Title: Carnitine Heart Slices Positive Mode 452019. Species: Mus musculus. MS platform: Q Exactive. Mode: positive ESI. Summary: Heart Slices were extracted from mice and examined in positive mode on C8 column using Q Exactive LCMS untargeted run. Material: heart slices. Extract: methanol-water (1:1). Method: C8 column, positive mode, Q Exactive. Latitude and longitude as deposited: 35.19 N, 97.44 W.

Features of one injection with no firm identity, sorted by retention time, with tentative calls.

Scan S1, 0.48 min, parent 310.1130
60.056 51
70.066 56 C4H8N+
84.045 64 C4H6NO+
84.081 32 C5H10N+
85.029 23 C4H5O2+
95.061 23
110.072 100
121.028 46 C7H5O2+
126.022 25
130.050 42 C5H8NO3+
137.046 47 C4H9O5+
167.034 26 C8H7O4+
181.979 68
185.959 27
199.990 29
264.171 52
267.884 27
274.091 46
Interpretation: Tentative composition C11H20NO9+.

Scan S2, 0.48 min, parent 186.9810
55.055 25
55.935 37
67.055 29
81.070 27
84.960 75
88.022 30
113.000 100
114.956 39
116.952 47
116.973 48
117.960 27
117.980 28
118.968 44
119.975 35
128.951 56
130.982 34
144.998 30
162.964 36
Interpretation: Likely inorganic or metal-containing ion. This scan alone may not settle the call.

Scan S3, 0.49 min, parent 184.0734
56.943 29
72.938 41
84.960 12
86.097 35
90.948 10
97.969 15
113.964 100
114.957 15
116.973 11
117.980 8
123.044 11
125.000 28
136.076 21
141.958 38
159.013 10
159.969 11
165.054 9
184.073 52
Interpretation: Composition C5H15NO4P+; not identified further. This scan alone may not settle the call. Much of the strong signal is not assigned to this ion.
